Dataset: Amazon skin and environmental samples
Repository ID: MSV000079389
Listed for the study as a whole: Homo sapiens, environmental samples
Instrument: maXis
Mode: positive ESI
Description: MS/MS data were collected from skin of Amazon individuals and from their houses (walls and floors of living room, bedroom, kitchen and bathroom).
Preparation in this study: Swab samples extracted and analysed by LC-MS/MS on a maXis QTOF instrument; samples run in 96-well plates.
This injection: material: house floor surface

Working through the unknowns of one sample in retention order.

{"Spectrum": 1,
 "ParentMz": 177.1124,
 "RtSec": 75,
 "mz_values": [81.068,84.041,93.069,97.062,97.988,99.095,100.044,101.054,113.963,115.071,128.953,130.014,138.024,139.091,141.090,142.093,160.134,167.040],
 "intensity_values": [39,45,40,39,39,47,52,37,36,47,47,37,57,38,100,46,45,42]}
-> Composition C8H17O4+; not identified further. Some main peaks are unassigned, so the spectrum may be mixed.

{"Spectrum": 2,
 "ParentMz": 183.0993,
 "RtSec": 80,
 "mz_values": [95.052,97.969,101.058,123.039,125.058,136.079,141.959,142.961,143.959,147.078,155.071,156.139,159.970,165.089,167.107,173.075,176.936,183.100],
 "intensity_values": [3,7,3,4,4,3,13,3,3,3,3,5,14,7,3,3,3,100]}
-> Ion formula probably C6H11N6O+. A better scan would help confirm this.

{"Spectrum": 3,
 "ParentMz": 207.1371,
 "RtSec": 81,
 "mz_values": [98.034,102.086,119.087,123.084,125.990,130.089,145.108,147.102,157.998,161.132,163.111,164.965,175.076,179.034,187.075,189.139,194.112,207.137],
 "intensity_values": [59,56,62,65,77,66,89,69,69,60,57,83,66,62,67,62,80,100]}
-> Ion formula probably C13H19O2+. The call may need more than this one scan. Some main peaks are unassigned, so the spectrum may be mixed.

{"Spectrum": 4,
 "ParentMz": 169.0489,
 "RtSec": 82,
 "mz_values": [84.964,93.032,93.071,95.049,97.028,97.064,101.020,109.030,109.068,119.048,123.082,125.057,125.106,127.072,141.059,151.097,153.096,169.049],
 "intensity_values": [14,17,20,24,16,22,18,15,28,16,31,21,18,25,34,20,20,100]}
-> Ion formula probably C8H9O4+. A better scan would help confirm this.

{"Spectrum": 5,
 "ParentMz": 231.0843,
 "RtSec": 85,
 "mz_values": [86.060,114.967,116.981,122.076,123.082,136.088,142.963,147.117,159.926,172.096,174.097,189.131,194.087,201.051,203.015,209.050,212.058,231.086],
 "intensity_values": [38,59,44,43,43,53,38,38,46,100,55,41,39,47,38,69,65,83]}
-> Low-mass fragments fit 86.060 C4H8NO+.

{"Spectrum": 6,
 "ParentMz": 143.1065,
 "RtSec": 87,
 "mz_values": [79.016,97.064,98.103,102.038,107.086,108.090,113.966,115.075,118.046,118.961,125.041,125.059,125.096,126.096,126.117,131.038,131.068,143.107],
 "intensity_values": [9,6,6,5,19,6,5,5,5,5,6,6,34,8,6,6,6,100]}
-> C8H15O2+; most likely C8H14O2 as [M+H]+. No structure assigned.

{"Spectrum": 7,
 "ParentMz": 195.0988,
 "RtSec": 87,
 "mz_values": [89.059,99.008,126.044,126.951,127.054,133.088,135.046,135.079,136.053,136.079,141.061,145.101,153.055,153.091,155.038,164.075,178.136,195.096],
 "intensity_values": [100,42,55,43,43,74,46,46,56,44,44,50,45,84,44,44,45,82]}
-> No confident match or formula.

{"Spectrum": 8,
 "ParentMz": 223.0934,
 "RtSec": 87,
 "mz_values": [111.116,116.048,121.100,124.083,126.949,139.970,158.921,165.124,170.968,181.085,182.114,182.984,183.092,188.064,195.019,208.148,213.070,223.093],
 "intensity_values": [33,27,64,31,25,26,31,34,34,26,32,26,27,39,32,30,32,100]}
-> Ion formula probably C10H16NaO4+. A better scan would help confirm this. Some main peaks are unassigned, so the spectrum may be mixed.

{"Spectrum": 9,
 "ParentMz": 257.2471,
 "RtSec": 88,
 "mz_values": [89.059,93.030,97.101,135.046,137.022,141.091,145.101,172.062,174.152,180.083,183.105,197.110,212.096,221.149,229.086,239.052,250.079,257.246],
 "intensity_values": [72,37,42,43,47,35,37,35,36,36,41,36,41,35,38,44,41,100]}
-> Ion formula probably C16H33O2+. Some main peaks are unassigned, so the spectrum may be mixed.

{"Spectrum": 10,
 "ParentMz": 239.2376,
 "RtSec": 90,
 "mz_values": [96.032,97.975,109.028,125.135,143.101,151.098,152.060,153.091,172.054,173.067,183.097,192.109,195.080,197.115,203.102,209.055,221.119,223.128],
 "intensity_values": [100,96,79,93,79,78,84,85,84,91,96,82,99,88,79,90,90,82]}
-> Ion formula probably C16H31O+. Some main peaks are unassigned, so the spectrum may be mixed.

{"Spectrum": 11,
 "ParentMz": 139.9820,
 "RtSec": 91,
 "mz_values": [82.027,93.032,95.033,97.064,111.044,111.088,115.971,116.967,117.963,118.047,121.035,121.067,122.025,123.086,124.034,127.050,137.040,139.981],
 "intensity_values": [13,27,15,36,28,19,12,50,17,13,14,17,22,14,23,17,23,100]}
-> No annotation.

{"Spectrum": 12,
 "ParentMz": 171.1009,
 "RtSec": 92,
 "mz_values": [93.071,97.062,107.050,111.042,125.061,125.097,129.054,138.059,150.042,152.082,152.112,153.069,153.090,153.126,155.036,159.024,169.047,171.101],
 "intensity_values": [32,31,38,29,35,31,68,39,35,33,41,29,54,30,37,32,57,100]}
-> Ion formula probably C9H15O3+. Some main peaks are unassigned, so the spectrum may be mixed.

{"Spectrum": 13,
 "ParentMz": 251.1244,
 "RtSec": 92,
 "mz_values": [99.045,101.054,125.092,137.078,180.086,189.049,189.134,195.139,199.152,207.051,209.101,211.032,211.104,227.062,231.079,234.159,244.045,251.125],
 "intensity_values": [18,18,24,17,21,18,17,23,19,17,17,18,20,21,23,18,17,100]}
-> Ion formula probably C12H20NaO4+. A better scan would help confirm this. Some main peaks are unassigned, so the spectrum may be mixed.

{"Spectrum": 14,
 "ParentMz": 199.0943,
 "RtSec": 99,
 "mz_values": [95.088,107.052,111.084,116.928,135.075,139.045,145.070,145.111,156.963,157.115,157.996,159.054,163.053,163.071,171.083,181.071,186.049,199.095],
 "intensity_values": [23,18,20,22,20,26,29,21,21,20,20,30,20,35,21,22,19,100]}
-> Ion formula probably C8H16NaO4+. Another ion of the same compound would help confirm this. Some main peaks are unassigned, so the spectrum may be mixed.

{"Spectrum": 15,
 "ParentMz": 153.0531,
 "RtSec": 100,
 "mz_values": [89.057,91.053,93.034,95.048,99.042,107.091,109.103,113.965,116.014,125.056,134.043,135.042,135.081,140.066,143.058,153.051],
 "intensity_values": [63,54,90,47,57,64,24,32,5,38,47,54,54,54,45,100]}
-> Ion formula probably C6H10NaO3+. A better scan would help confirm this.
